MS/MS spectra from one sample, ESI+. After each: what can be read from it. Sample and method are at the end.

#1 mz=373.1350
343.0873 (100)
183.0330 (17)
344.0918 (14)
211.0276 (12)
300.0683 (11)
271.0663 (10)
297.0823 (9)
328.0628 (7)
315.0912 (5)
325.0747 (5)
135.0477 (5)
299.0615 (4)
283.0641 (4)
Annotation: Candidate ion formulas, none certain: C17H25O7S+, score 0.23. Eluted at 3.1 min.

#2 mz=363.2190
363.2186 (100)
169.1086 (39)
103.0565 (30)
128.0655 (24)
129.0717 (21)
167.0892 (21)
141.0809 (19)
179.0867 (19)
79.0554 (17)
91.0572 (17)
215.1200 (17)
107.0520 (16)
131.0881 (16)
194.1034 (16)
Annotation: Ion formula probably C21H31O5+. Much of the strong signal is not assigned to this ion. Eluted at 3.1 min.

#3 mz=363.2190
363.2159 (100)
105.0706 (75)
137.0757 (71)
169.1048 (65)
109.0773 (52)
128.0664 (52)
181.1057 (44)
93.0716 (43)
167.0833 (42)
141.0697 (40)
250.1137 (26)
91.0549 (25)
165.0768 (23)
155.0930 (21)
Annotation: Small ions: 109.0773 C6H9N2+, 105.0706 C8H9+, 91.0549 C7H7+. Eluted at 3.1 min.

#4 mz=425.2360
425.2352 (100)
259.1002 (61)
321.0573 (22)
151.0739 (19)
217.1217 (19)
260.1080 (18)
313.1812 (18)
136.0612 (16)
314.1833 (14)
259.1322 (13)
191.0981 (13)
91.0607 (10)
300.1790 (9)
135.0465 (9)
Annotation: Ion formula probably C26H33O5+. A better scan would help confirm this. Eluted at 3.2 min.

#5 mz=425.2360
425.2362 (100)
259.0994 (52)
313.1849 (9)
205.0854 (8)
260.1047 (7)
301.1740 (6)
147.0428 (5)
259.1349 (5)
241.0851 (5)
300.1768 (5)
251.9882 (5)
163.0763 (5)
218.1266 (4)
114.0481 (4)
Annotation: Ion formula probably C26H33O5+. A better scan would help confirm this. Estimated probability 0.81. Eluted at 3.2 min.
Peaks: 163.0763 C10H11O2+; 259.0994 C15H15O4+ (loss of C11H18O); 259.1349 C16H19O3+ (loss of C10H14O2); 425.2362 C26H33O5+ (precursor)

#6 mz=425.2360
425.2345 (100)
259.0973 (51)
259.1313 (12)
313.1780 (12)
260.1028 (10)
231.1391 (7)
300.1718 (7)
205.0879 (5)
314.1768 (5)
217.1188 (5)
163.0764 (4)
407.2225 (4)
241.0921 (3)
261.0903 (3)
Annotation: Ion formula probably C26H33O5+. Estimated probability 0.66. Eluted at 3.2 min.
Peaks: 163.0764 C10H11O2+; 205.0879 C12H13O3+; 231.1391 C15H19O2+ (loss of C11H14O3); 259.0973 C15H15O4+ (loss of C11H18O); 425.2345 C26H33O5+ (precursor)
Ranked candidates for C26H32O5 [M+H]+: Neomarinone, CC(=CCC1(C)c2c(O)cc3c(c2OC1C)C(O)=C(C)C(=O)C3=O)C1(C)CCCC1C, p=20%; something else, p=80%

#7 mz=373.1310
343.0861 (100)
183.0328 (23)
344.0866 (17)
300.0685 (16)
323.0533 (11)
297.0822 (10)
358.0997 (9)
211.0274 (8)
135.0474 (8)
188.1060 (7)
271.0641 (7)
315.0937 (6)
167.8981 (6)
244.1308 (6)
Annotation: Ion formula C20H21O7+; adduct and structure open. Much of the strong signal is not assigned to this ion. Eluted at 3.2 min.

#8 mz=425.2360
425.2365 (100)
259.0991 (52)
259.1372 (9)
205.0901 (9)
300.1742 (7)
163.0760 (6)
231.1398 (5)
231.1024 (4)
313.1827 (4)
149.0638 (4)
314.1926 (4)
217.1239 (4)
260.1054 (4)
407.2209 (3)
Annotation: Ion formula probably C26H33O5+. Estimated probability 0.83. Eluted at 3.2 min.
Peaks: 163.0760 C10H11O2+; 217.1239 C14H17O2+; 231.1024 C14H15O3+ (loss of C12H18O2); 231.1398 C15H19O2+ (loss of C11H14O3); 259.0991 C15H15O4+ (loss of C11H18O); 300.1742 C19H24O3+•; 313.1827 C20H25O3+ (loss of C6H8O2); 425.2365 C26H33O5+ (precursor)

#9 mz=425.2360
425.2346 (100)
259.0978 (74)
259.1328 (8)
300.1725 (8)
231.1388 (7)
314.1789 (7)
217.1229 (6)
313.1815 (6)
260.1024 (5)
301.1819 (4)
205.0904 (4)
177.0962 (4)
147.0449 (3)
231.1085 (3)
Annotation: Ion formula probably C26H33O5+. Estimated probability 0.66. Eluted at 3.2 min.
Peaks: 147.0449 C9H7O2+; 217.1229 C14H17O2+; 231.1388 C15H19O2+ (loss of C11H14O3); 259.0978 C15H15O4+ (loss of C11H18O); 301.1819 C19H25O3+ (loss of C7H8O2); 313.1815 C20H25O3+ (loss of C6H8O2); 425.2346 C26H33O5+ (precursor)
Ranked candidates for C26H32O5 [M+H]+: Neomarinone, CC(=CCC1(C)c2c(O)cc3c(c2OC1C)C(O)=C(C)C(=O)C3=O)C1(C)CCCC1C, p=21%; something else, p=79%

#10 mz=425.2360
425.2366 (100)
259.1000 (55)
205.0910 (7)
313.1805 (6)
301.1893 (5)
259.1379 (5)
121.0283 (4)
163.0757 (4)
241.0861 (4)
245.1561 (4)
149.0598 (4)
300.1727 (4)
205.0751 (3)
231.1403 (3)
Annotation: Ion formula probably C26H33O5+. A better scan would help confirm this. Eluted at 3.2 min.

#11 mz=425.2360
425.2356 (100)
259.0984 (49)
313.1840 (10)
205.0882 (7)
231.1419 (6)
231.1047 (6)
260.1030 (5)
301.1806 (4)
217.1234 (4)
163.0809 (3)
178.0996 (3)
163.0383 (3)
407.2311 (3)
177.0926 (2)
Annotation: Ion formula probably C26H33O5+. Estimated probability 0.83. Eluted at 3.2 min.
Peaks: 177.0926 C11H13O2+; 205.0882 C12H13O3+; 217.1234 C14H17O2+; 259.0984 C15H15O4+ (loss of C11H18O); 301.1806 C19H25O3+ (loss of C7H8O2); 425.2356 C26H33O5+ (precursor)

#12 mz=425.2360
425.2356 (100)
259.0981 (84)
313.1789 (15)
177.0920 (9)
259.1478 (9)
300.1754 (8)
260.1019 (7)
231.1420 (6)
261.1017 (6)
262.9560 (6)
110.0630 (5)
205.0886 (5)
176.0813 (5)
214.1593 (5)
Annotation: Ion formula probably C26H33O5+. Estimated probability 0.82. Eluted at 3.3 min.
Peaks: 177.0920 C11H13O2+; 259.0981 C15H15O4+ (loss of C11H18O); 425.2356 C26H33O5+ (precursor)

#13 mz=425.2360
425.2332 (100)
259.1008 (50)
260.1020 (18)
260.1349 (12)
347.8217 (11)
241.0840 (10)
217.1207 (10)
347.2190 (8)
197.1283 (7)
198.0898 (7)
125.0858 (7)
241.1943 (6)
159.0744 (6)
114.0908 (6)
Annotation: Ion formula probably C26H33O5+. A better scan would help confirm this. Eluted at 3.3 min.

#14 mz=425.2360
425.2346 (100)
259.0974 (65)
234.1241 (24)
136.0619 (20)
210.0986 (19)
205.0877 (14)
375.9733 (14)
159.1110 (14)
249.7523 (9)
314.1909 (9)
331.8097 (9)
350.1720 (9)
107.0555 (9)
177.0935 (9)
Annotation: Ion formula probably C26H33O5+. Eluted at 3.3 min.

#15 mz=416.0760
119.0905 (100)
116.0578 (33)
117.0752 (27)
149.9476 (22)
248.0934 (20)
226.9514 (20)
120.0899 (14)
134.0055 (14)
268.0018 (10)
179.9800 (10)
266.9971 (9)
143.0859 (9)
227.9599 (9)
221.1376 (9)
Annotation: Small ions: 143.0859 C11H11+. Eluted at 3.3 min.

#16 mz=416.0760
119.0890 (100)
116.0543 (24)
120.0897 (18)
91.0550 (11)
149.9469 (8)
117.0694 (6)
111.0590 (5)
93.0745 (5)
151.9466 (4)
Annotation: Small ions: 91.0550 C7H7+. Candidate ion formulas, none certain: C16H16F2N3O6S+, score 0.21. Eluted at 3.3 min.

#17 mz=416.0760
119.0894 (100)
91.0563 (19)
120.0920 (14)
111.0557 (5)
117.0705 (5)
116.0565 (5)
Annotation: Small ions: 111.0557 C5H7N2O+. Candidate ion formulas, none certain: C16H16F2N3O6S+, score 0.22. Eluted at 3.3 min.

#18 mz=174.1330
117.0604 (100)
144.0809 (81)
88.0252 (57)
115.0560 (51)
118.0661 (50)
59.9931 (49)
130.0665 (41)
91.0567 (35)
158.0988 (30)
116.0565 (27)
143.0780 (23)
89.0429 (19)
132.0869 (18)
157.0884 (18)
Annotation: No confident match or formula. Eluted at 3.5 min.

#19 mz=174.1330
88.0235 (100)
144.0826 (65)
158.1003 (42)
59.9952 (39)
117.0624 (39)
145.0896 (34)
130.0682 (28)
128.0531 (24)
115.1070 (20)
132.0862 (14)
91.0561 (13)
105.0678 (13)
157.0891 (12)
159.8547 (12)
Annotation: Mass differences fit C3H6 to 132.0862. Eluted at 3.5 min.

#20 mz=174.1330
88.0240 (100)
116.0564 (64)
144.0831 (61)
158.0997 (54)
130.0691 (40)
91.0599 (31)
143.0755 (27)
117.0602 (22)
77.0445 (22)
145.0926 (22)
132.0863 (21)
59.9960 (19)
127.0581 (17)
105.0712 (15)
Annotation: Mass differences fit C3H6 to 132.0863. Eluted at 3.5 min.

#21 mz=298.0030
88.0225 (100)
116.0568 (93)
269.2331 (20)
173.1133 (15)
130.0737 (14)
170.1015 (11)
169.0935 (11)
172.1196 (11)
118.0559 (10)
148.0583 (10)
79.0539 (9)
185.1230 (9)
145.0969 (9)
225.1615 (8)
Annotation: No annotation. Eluted at 3.5 min.

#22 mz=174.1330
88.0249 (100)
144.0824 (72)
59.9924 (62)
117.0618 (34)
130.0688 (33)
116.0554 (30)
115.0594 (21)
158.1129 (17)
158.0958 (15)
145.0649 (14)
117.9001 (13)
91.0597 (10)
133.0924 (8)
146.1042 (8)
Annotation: Mass differences fit C3H9N to 115.0594. Eluted at 3.5 min.

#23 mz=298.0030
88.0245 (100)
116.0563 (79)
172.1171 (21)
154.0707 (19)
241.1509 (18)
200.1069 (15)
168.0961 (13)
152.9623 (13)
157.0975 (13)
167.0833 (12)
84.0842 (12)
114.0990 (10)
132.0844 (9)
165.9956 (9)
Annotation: Unknown. Eluted at 3.5 min.

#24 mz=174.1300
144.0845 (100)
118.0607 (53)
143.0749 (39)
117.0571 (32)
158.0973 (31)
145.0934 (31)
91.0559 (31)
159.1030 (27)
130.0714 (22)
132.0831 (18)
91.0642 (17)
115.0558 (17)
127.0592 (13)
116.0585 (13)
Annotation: Ion formula probably C12H16N+. A better scan would help confirm this. Much of the strong signal is not assigned to this ion. Eluted at 3.6 min.

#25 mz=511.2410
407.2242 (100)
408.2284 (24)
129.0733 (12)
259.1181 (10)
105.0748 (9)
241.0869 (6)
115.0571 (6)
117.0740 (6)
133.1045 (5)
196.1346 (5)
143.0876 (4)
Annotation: Ion formula probably C27H35N4O4S+. Estimated probability 0.58. Eluted at 3.6 min.
Peaks: 105.0748 C5H13S+; 117.0740 C6H13S+; 129.0733 C7H13S+; 196.1346 C11H18NO2+; 241.0869 C15H13O3+; 259.1181 C16H19OS+

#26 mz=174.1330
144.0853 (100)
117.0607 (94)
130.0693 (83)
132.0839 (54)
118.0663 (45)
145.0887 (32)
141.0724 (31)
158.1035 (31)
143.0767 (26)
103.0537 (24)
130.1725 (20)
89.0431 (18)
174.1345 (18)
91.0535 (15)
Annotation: Candidate ion formulas, none certain: C9H20NS+, score 0.29. Eluted at 3.6 min.

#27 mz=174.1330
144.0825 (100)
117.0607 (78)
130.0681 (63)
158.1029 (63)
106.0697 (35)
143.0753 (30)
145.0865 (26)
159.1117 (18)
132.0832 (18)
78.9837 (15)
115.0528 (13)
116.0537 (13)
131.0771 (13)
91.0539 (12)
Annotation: Mass differences fit C5H8 to 106.0697. Eluted at 3.6 min.

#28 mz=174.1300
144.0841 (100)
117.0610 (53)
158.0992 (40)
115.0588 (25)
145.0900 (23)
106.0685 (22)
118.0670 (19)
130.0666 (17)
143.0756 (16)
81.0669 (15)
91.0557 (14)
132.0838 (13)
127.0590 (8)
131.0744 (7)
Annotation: Ion formula probably C12H16N+. A better scan would help confirm this. Much of the strong signal is not assigned to this ion. Eluted at 3.6 min.

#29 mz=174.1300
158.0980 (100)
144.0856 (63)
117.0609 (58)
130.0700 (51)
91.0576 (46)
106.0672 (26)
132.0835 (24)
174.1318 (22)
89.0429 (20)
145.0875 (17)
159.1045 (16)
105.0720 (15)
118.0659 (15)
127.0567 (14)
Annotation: Ion formula probably C12H16N+. A better scan would help confirm this. Much of the strong signal is not assigned to this ion. Eluted at 3.7 min.

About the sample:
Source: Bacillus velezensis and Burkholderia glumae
Acquired on: Xevo G2 Q-Tof
Preparation in this study: Extracts from agar cultures analysed by LC-MS on a Xevo G2 Q-Tof, centroid data; three injections per sample.
Setting: co-culture zone, B. velezensis side
Treatment: co-culture with B. glumae
Dataset: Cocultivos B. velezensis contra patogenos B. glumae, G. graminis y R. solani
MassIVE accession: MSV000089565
